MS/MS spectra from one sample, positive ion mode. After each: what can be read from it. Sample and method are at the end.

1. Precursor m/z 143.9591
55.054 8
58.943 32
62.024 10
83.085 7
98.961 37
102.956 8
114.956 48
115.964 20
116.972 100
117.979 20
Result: Likely inorganic or metal-containing ion. Observed at 0.2 min.

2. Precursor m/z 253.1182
57.070 10 C4H9+
60.045 69 C2H6NO+
95.086 10 C7H11+
120.081 100 C8H10N+
136.076 10 C8H10NO+
166.086 74 C9H12NO2+ (C3H5NO2 lost)
184.931 9
207.113 23 C11H15N2O2+ (CH2O2 lost)
208.984 24
253.119 25 C12H17N2O4+ (precursor)
Result: [M+H]+ of C12H16N2O4; probably Ser-phe, NC(CO)C(=O)NC(Cc1ccccc1)C(=O)O or a near isomer. Likely class: Carboxylic acids and derivatives. Observed at 0.8 min.
Possible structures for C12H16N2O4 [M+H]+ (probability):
Ser-phe, NC(CO)C(=O)NC(Cc1ccccc1)C(=O)O 88%
none of these 12%

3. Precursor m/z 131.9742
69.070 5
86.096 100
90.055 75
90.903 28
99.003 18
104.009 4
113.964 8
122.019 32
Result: No formula scored well. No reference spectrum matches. Observed at 0.7 min.

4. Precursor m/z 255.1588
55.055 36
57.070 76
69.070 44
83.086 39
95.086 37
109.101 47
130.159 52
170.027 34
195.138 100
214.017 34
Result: Mass differences fit C2H4O2 to 195.138, C6H10O4 to 109.101. Low-mass fragments fit 109.101 C8H13+, 95.086 C7H11+, 83.086 C6H11+, 69.070 C5H9+, 57.070 C4H9+, 55.055 C4H7+. No formula scored well. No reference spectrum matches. Observed at 0.6 min.

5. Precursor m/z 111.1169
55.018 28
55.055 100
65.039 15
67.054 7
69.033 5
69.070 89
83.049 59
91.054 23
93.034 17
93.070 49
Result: Composition C8H15+; not identified further. Observed at 0.1 min.

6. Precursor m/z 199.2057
55.055 72 C4H7+
57.070 35 C4H9+
67.935 39
69.070 99 C5H9+
74.096 100
83.086 56 C6H11+
97.101 27 C7H13+
100.076 29
126.972 57
140.951 46
Result: Ion C13H27O+, likely [M+H]+ of C13H26O; structure open. Observed at 0.1 min.

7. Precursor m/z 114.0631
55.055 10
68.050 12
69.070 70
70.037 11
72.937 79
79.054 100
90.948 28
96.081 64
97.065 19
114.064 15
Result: Composition C6H9O2+; not identified further. The selected precursor is its M+1 isotope peak. Observed at 0.2 min.

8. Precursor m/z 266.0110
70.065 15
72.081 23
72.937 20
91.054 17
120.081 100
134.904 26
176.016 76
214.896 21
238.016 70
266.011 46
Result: Mass differences fit CO to 238.016. Low-mass fragments fit 91.054 C7H7+. No formula scored well. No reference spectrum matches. Observed at 0.6 min.

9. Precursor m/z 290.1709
60.045 53 C2H6NO+
84.960 25
86.096 63 C5H12N+
87.055 17 C3H7N2O+
125.998 17
131.082 100 C5H11N2O2+
132.102 43 C6H14NO2+
159.076 72 C6H11N2O3+
248.901 20
267.059 63
Result: Ion C12H24N3O5+, likely [M+H]+ of C12H23N3O5; structure open. Observed at 0.9 min.
Possible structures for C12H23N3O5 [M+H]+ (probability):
Ser-Ala-Leu, CC(C)CC(NC(=O)C(C)NC(=O)C(N)CO)C(=O)O 23%
Thr-Gly-Leu, CC(C)CC(NC(=O)CNC(=O)C(N)C(C)O)C(=O)O 5%
Ala-Ser-Ile, CCC(C)C(NC(=O)C(CO)NC(=O)C(C)N)C(=O)O 5%
Ser-Ala-Ile, CCC(C)C(NC(=O)C(C)NC(=O)C(N)CO)C(=O)O 4%
none of these 63%

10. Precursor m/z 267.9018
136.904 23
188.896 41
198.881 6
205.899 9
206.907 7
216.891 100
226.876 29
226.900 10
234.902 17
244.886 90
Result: Likely inorganic or metal-containing ion. Observed at 0.7 min.

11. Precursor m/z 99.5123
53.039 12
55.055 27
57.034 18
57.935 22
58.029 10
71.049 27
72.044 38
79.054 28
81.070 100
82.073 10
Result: No formula scored well. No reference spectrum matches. Observed at 0.2 min.

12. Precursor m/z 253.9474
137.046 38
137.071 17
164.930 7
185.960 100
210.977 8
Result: No formula scored well. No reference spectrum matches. Observed at 0.3 min.

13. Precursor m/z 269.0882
110.071 17 C5H8N3+
137.046 100 C5H5N4O+ (piece *n1cnc2c(=O)nc[nH]c21)
156.077 5 C6H10N3O2+
164.930 31
177.007 8
178.946 6
180.904 6
Result: [M+H]+ of C10H12N4O5, probably Inosine, O=c1nc[nH]c2c1ncn2C1OC(CO)C(O)C1O. Another ion of the same compound would help confirm this. Observed at 0.3 min.

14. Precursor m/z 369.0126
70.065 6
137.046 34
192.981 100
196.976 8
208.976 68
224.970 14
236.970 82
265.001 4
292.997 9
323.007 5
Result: Likely inorganic or metal-containing ion. Observed at 0.5 min.

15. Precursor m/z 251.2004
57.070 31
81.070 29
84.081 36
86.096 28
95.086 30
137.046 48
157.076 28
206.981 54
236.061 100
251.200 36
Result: Low-mass fragments fit 95.086 C7H11+, 86.096 C5H12N+, 81.070 C6H9+, 57.070 C4H9+. No formula scored well. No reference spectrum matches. Observed at 0.8 min.

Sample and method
MS platform: Q Exactive
Preparation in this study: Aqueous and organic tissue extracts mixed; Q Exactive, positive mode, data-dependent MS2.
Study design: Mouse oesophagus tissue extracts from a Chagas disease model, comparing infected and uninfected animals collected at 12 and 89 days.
Method: Q Exactive, positive mode, ddMS2
Run type: pooled QC
Data set: Mice GIMap Oesophagus Positive
MassIVE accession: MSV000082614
